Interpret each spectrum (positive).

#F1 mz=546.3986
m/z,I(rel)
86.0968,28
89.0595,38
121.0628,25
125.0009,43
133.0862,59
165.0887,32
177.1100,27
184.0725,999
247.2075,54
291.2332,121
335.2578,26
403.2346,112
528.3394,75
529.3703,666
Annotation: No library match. No confident formula. RT 87 s.

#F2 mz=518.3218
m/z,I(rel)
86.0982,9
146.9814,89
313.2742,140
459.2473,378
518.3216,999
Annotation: A weak lead: LPC 16:0, C24H50NO7P, [M+Na]+. RT 90 s.
Peak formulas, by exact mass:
  146.9814: C2H5NaO4P+
  313.2742: C19H37O3+
  459.2473: C21H41NaO7P+
  518.3216: precursor

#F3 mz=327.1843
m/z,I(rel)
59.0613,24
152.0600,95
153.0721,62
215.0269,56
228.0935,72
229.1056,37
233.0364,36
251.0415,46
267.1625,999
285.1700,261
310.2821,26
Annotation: Reads as metal adduct ion. RT 92 s.

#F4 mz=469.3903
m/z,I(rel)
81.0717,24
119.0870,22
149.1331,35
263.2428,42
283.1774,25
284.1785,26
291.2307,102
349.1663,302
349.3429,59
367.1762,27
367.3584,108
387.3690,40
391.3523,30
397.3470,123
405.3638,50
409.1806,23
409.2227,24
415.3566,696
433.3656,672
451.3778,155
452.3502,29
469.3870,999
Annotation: Ion C28H53O5+, likely [M+H]+ of C28H52O5; structure open. RT 93 s.
Peak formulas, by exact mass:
  149.1331: C11H17+
  367.3584: C24H47O2+
  397.3470: C28H45O+
  415.3566: C28H47O2+
  433.3656: C28H49O3+
  451.3778: C28H51O4+
  469.3870: precursor

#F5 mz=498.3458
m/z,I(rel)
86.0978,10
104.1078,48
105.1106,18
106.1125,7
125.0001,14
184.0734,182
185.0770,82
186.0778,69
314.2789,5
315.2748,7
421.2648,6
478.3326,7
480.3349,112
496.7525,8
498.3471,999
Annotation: Ion formula C24H51NO7P+; adduct and structure open. Class: Glycerophospholipids. The selected precursor is its M+2 isotope peak. RT 97 s.

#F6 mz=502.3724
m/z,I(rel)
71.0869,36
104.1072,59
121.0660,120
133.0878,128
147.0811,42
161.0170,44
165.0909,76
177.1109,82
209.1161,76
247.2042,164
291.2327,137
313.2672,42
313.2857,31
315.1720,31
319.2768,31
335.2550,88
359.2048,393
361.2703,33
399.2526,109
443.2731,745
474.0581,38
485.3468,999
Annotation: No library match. No confident formula. Neutral losses: NH3 to 485.3468. Low-mass fragments fit 121.0660 C8H9O+, 104.1072 C5H14NO+. RT 97 s.

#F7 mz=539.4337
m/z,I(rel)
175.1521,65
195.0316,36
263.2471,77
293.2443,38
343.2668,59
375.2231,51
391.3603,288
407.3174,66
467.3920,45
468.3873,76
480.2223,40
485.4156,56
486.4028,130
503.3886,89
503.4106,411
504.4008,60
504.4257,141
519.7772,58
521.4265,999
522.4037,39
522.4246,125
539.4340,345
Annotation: Best ion formula, uncertain: C32H59O6+. This scan alone may not settle the call. RT 98 s.

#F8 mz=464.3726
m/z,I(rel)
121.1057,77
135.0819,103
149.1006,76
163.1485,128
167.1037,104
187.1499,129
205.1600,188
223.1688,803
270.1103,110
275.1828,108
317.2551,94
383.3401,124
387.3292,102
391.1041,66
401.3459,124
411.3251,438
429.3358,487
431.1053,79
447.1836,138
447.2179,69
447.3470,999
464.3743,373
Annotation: Ion C28H50NO4+, likely [M+NH4]+ of C28H46O4; structure open. RT 100 s.
Peak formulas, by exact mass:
  135.0819: C9H11O+
  163.1485: C12H19+
  187.1499: C14H19+
  205.1600: C14H21O+
  223.1688: C14H23O2+
  387.3292: C26H43O2+
  411.3251: C28H43O2+
  429.3358: C28H45O3+
  447.3470: C28H47O4+
  464.3743: precursor

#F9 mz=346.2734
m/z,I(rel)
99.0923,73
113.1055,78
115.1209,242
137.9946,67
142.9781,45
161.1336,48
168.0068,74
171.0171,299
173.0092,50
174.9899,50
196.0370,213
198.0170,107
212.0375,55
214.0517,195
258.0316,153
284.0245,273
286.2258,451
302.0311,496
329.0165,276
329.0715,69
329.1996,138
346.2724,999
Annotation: Best ion formula, uncertain: C22H36NO2+. This scan alone may not settle the call. RT 102 s.

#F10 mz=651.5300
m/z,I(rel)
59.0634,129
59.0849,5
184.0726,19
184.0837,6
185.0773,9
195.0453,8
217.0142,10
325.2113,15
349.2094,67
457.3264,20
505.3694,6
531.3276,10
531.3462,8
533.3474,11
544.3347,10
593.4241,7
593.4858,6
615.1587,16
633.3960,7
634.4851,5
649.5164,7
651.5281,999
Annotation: Ion formula C38H71N2O6+; adduct and structure open. This ion alone may not settle the call. RT 114 s.

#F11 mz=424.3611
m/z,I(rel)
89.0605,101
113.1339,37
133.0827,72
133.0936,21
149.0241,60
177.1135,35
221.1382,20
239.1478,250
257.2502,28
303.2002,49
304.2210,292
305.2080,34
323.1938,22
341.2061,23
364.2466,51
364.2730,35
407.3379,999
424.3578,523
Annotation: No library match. Formula candidates: C26H50NOS+ 0.25. Neutral losses: NH3 to 407.3379. Low-mass fragments fit 89.0605 C4H9O2+. RT 115 s.

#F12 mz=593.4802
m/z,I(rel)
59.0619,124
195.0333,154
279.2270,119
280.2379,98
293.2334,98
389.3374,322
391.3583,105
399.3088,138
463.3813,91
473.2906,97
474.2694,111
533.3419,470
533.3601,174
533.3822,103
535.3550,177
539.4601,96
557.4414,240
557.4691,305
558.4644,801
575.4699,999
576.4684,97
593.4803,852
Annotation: Ion formula C36H65O6+; adduct and structure open. This scan alone may not settle the call. RT 116 s.

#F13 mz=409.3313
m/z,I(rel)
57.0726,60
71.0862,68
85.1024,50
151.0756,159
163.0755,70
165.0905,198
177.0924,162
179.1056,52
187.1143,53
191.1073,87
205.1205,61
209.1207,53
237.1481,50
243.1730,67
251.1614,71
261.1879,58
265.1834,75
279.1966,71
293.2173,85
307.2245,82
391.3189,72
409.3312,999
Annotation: Best ion formula, uncertain: C25H45O4+. RT 120 s.

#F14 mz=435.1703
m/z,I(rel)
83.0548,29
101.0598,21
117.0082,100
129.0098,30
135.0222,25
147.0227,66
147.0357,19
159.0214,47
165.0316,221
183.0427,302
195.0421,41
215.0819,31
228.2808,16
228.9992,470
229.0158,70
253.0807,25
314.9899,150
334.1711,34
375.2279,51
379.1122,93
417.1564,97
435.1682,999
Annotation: Best ion formula, uncertain: C19H33O7P2+. This scan alone may not settle the call. RT 120 s.

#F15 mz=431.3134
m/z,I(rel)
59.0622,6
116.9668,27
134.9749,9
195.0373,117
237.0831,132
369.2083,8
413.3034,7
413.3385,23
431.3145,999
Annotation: Best ion formula, uncertain: C25H44NaO4+. This ion alone may not settle the call. RT 122 s.

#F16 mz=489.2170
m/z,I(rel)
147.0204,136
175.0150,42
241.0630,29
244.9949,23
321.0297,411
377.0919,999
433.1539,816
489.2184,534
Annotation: Best ion formula, uncertain: C23H39O7P2+. This ion alone may not settle the call. RT 128 s.
Peak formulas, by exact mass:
  147.0204: C5H8O3P+
  175.0150: C6H8O4P+
  321.0297: C11H15O7P2+
  377.0919: C15H23O7P2+
  433.1539: C19H31O7P2+
  489.2184: precursor

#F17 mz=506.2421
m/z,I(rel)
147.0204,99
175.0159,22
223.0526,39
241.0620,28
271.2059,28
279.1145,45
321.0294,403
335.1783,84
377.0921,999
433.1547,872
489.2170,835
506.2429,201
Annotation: Ion C23H42NO7P2+, likely [M+NH4]+ of C23H38O7P2; structure open. RT 128 s.
Peak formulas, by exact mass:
  147.0204: C5H8O3P+
  321.0294: C11H15O7P2+
  335.1783: C19H28O3P+
  377.0921: C15H23O7P2+
  433.1547: C19H31O7P2+
  489.2170: C23H39O7P2+
  506.2429: precursor
Structure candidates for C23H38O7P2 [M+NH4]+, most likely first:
  18% CC(C)(C)c1cc(C(C)(C)C)c(OP2OCC3(CO2)COP(=O)(O)OC3)c(C(C)(C)C)c1 (in silico)
  82% none of these

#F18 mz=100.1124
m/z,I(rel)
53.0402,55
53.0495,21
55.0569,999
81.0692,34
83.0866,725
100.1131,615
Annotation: Ion formula C6H14N+; adduct and structure open. RT 130 s.

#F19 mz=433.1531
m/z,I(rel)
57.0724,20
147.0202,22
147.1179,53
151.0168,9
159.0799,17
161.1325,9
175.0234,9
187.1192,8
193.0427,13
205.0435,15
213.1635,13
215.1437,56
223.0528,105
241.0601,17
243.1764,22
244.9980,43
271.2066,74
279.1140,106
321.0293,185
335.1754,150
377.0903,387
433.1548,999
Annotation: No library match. Formula candidates: C20H25N4O5S+ 0.21. Neutral losses: C4H8 to 377.0903, H3PO4 to 335.1754. Low-mass fragments fit 147.1179 C11H15+. RT 130 s.

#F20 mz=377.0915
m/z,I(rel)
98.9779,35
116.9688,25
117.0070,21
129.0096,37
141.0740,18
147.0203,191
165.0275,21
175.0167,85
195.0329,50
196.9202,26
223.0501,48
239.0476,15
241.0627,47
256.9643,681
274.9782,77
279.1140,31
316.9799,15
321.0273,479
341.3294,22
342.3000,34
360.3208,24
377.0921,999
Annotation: Likely iron adduct ion: FeC17H23NO5+. RT 132 s.

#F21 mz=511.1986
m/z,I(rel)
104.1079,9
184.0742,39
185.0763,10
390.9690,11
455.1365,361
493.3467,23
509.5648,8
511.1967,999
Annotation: Ion C23H38NaO7P2+, likely [M+Na]+ of C23H38O7P2; structure open. This ion alone may not settle the call. RT 133 s.
Peak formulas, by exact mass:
  184.0742: C9H12O4+•
  455.1365: C19H30NaO7P2+
  511.1967: precursor

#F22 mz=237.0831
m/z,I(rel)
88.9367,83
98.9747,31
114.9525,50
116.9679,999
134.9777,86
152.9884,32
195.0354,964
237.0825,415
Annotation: Likely calcium adduct ion: CaC8H21O3S+. RT 135 s.

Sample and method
Species: Homo sapiens
Material: blood plasma
Treatment: electroconvulsive therapy
Method: QTOF positive mode
Time: about 3 weeks, before tenth ECT
Clinical group: treatment-resistant depression
Project: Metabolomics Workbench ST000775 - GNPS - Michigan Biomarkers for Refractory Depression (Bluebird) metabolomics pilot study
